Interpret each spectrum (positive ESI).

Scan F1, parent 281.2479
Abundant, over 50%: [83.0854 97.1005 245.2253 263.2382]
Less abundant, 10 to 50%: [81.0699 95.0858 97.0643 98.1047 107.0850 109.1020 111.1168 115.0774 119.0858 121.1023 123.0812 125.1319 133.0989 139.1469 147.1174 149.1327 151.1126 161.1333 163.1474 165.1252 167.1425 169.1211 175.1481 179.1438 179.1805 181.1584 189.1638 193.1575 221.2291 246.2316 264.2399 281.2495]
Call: Ion C18H33O2+, likely [M+H]+ of C18H32O2; structure open. Confidence 0.83. tR 430 s.
Peak formulas, by exact mass: 281.2495 = precursor; 245.2253 = C18H29+ (2 H2O lost); 181.1584 = C12H21O+ (C6H12O lost); 179.1438 = C12H19O+ (C6H14O lost); 167.1425 = C11H19O+ (C7H14O lost); 163.1474 = C12H19+ (C6H14O2 lost); 151.1126 = C10H15O+ (C8H18O lost); 149.1327 = C11H17+ (C7H16O2 lost); 147.1174 = C11H15+ (C7H18O2 lost); 125.1319 = C9H17+ (C9H16O2 lost); 123.0812 = C8H11O+ (C10H22O lost); 119.0858 = C9H11+ (C9H22O2 lost); 111.1168 = C8H15+ (C10H18O2 lost); 109.1020 = C8H13+ (C10H20O2 lost); 107.0850 = C8H11+ (C10H22O2 lost); 97.1005 = C7H13+ (C11H20O2 lost); 97.0643 = C6H9O+ (C12H24O lost); 95.0858 = C7H11+ (C11H22O2 lost); 83.0854 = C6H11+ (C12H22O2 lost); 81.0699 = C6H9+

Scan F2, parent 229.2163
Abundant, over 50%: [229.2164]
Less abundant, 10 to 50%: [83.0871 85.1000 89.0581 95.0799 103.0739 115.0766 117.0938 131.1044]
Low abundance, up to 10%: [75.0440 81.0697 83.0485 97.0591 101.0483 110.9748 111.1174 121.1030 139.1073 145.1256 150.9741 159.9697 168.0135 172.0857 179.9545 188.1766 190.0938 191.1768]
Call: Ion C14H29O2+, likely [M+H]+ of C14H28O2; structure open. tR 409 s.

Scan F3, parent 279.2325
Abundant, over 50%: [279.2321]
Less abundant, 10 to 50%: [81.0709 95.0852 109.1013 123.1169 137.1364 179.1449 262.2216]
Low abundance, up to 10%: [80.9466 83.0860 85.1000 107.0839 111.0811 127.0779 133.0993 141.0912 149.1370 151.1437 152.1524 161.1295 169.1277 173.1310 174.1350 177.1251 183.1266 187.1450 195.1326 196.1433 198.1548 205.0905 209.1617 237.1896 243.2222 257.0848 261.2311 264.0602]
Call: The ion is C18H31O2+. tR 408 s.

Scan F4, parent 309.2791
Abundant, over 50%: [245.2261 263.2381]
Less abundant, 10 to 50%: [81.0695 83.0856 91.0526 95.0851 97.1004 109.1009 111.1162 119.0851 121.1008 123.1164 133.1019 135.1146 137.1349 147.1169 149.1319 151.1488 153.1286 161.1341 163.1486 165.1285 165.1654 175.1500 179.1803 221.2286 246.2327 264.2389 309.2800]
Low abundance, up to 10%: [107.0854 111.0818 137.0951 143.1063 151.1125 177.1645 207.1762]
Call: The ion is C20H37O2+. Confidence 1.00. tR 429 s.
Peak formulas, by exact mass: 309.2800 = precursor; 245.2261 = C18H29+ (C2H8O2 lost); 177.1645 = C13H21+ (C7H16O2 lost); 163.1486 = C12H19+ (C8H18O2 lost); 151.1488 = C11H19+ (C9H18O2 lost); 151.1125 = C10H15O+ (C10H22O lost); 149.1319 = C11H17+ (C9H20O2 lost); 147.1169 = C11H15+ (C9H22O2 lost); 143.1063 = C8H15O2+ (C12H22 lost); 137.0951 = C9H13O+ (C11H24O lost); 133.1019 = C10H13+ (C10H24O2 lost); 123.1164 = C9H15+ (C11H22O2 lost); 121.1008 = C9H13+ (C11H24O2 lost); 119.0851 = C9H11+ (C11H26O2 lost); 111.1162 = C8H15+ (C12H22O2 lost); 109.1009 = C8H13+; 107.0854 = C8H11+; 97.1004 = C7H13+; 95.0851 = C7H11+; 83.0856 = C6H11+; 81.0695 = C6H9+

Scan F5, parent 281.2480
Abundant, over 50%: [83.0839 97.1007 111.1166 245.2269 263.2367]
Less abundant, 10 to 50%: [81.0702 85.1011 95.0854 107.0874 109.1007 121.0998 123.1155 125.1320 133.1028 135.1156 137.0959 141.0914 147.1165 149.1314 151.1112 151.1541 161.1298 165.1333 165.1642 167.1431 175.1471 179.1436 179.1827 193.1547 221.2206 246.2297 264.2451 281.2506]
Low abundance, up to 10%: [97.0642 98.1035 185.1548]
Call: Ion C18H33O2+, likely [M+H]+ of C18H32O2; structure open. Confidence 0.82. tR 429 s.
Peak formulas, by exact mass: 281.2506 = precursor; 263.2367 = C18H31O+ (H2O lost); 245.2269 = C18H29+ (2 H2O lost); 179.1436 = C12H19O+ (C6H14O lost); 167.1431 = C11H19O+ (C7H14O lost); 165.1642 = C12H21+ (C6H12O2 lost); 151.1112 = C10H15O+ (C8H18O lost); 147.1165 = C11H15+ (C7H18O2 lost); 141.0914 = C8H13O2+ (C10H20 lost); 137.0959 = C9H13O+ (C9H20O lost); 125.1320 = C9H17+ (C9H16O2 lost); 111.1166 = C8H15+ (C10H18O2 lost); 109.1007 = C8H13+ (C10H20O2 lost); 97.1007 = C7H13+ (C11H20O2 lost); 97.0642 = C6H9O+ (C12H24O lost); 95.0854 = C7H11+ (C11H22O2 lost); 85.1011 = C6H13+ (C12H20O2 lost); 81.0702 = C6H9+

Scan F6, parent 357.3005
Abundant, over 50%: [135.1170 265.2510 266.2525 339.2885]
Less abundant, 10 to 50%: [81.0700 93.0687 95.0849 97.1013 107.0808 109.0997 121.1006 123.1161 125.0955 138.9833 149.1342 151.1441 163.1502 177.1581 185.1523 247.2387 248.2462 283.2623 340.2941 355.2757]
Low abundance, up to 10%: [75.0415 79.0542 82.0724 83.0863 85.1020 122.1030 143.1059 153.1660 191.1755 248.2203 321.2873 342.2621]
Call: The ion is C21H41O4+. This scan alone may not settle the call. tR 426 s.

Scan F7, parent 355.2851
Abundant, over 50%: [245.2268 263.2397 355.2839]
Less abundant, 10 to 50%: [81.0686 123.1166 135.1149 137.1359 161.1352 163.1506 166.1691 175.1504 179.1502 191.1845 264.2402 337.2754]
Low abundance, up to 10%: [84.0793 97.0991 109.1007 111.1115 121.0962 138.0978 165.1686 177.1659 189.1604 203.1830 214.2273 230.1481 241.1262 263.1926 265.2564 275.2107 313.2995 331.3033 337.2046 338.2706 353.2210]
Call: The ion is C21H39O4+. tR 400 s.

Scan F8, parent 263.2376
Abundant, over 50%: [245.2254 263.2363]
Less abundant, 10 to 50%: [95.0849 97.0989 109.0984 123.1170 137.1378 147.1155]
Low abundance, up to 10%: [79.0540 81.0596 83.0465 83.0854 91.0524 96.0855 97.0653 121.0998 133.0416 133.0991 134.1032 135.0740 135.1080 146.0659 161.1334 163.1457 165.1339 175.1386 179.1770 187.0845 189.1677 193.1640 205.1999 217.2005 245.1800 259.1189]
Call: Tentatively the lipid FA 18:2 (C18H32O2, [M+H-H2O]+). tR 429 s.

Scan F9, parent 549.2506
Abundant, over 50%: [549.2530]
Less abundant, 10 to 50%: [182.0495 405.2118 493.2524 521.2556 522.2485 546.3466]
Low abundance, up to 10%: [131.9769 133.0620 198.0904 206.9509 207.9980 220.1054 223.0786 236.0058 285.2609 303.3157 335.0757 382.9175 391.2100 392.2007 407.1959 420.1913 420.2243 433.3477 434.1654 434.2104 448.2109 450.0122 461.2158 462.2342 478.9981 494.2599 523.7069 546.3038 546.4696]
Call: Mass differences fit CO to 521.2556. No confident formula. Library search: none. tR 416 s.

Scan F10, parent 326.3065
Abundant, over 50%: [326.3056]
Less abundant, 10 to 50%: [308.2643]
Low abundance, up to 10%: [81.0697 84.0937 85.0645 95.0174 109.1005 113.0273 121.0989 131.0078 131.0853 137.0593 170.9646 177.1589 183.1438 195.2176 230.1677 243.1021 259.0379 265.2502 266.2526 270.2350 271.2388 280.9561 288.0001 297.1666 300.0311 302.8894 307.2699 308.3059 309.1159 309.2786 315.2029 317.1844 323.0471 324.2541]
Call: The ion is C20H40NO2+. This scan alone may not settle the call. tR 406 s.

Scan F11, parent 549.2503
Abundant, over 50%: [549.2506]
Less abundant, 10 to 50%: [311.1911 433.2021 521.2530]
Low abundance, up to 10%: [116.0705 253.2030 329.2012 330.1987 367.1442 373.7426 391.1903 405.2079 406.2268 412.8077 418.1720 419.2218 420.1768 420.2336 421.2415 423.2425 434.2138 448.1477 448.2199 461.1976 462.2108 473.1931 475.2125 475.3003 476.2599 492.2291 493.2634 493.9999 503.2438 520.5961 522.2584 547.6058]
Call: Best ion formula, uncertain: C33H33N4O4+. tR 418 s.

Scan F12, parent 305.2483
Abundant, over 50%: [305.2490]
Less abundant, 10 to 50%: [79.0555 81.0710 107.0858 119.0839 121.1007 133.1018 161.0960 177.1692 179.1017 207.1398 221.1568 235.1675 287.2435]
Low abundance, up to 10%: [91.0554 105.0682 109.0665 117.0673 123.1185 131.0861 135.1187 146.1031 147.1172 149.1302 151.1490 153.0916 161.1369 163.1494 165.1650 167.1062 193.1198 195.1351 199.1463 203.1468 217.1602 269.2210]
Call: The ion is C20H33O2+. tR 425 s.

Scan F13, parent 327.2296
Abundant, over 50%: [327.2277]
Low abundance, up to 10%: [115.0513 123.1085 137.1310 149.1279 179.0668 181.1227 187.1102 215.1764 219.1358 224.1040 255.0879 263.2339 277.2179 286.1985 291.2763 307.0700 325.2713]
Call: Best ion formula, uncertain: C20H32NaO2+. tR 426 s.

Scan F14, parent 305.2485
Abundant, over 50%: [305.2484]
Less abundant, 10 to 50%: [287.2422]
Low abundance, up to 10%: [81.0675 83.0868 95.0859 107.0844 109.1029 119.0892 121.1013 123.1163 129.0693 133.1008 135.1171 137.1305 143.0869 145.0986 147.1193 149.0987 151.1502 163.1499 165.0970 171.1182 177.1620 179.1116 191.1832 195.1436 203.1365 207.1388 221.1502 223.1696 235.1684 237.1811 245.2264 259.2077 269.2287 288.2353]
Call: The ion is C20H33O2+. tR 427 s.

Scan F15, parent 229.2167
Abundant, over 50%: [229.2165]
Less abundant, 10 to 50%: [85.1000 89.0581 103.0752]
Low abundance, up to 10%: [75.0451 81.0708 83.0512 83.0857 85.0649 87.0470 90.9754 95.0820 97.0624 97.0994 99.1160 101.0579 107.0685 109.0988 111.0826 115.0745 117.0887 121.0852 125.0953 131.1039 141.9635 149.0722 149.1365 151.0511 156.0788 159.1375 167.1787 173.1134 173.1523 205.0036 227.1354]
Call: The ion is C14H29O2+. This scan alone may not settle the call. tR 411 s.

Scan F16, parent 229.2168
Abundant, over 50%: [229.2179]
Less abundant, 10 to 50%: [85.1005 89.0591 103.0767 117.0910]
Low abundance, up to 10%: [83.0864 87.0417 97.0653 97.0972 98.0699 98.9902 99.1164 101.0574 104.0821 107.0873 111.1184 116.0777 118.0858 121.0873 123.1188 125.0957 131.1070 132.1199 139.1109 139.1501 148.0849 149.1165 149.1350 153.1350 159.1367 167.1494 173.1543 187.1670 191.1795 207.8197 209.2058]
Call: Small ions: 131.1070 C7H15O2+, 117.0910 C6H13O2+, 99.1164 C7H15+, 89.0591 C4H9O2+, 85.1005 C6H13+. No confident formula. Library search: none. tR 409 s.

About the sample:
Organism or sample type: Homo sapiens
Mass spectrometer: impact
Study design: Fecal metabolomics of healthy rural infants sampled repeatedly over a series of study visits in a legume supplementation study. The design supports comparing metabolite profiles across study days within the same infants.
Time: day 2
Method: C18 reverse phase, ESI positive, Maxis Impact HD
Extract: ethanol-water (9:1)
Clinical group: healthy
Material: feces
Study: Malawi Legume Study
Keywords: Stool, metabolomics
